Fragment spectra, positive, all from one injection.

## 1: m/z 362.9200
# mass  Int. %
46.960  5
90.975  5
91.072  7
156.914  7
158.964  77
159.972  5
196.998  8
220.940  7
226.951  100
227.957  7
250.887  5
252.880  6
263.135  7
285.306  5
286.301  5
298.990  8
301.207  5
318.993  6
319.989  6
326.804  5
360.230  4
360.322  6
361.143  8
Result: Reads as inorganic or metal-containing ion. Confidence 0.80. Retention 641 s.

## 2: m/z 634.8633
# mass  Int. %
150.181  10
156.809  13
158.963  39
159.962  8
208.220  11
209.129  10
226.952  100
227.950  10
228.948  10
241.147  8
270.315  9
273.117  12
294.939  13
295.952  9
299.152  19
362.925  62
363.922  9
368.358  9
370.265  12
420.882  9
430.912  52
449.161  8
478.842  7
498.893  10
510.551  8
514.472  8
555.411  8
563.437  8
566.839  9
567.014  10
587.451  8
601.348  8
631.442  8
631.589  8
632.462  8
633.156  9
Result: Reads as inorganic or metal-containing ion. A better scan would help confirm this. Confidence 0.77. Retention 682 s.

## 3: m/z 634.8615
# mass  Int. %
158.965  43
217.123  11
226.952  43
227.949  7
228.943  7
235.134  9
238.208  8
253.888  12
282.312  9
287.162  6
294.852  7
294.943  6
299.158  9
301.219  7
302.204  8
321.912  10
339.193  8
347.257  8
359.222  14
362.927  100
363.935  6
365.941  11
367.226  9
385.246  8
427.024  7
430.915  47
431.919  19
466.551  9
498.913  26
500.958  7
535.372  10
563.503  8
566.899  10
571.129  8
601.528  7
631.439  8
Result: Reads as inorganic or metal-containing ion. A better scan would help confirm this. Confidence 0.78. Retention 683 s.

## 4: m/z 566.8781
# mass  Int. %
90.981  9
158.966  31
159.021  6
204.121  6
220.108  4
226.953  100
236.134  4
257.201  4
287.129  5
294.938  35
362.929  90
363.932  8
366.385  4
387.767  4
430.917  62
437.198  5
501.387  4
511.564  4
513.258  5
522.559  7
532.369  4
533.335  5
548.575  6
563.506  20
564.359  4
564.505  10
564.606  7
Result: Reads as inorganic or metal-containing ion. Confidence 0.80. Retention 691 s.

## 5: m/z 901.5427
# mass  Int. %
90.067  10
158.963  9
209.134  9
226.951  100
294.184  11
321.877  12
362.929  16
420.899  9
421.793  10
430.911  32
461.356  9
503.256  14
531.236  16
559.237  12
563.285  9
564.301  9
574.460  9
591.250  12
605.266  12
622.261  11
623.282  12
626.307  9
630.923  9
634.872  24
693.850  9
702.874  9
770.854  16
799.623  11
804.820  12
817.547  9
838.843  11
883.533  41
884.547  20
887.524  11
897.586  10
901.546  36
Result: Best ion formula, uncertain: C47H83O12P2+. Another ion of the same compound would help confirm this. Confidence 0.60. Retention 702 s.
Annotated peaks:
  209.134 C16H17+
  226.951 C4H5O7P2+
  559.237 C23H45O11P2+
  883.533 C47H81O11P2+ (H2O lost)
  887.524 C46H81O12P2+ (CH2 lost)

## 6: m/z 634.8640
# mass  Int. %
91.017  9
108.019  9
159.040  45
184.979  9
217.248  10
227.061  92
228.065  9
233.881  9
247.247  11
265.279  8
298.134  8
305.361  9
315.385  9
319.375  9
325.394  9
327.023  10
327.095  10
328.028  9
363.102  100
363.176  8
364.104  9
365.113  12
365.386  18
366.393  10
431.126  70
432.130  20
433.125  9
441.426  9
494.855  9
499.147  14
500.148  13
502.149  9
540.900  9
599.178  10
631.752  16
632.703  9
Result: Reads as inorganic or metal-containing ion. A better scan would help confirm this. Confidence 0.50. Retention 713 s.

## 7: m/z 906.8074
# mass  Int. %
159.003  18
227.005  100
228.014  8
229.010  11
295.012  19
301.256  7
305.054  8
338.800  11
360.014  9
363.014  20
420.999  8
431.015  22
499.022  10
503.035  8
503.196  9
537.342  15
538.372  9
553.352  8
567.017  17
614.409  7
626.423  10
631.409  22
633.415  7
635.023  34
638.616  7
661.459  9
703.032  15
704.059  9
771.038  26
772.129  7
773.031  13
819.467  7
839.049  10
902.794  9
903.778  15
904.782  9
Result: Best ion formula, uncertain: C56H108NO7+. Another ion of the same compound would help confirm this. Some main peaks are unassigned, so the spectrum may be mixed. Retention 726 s.

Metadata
Organism or sample type: Cyanobacteria
Acquired on: maXis
Preparation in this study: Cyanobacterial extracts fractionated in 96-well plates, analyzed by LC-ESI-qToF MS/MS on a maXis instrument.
Sample metadata: method: LC-ESI-qToF MS/MS, maXis
Title: Cyanobacteria
Accession: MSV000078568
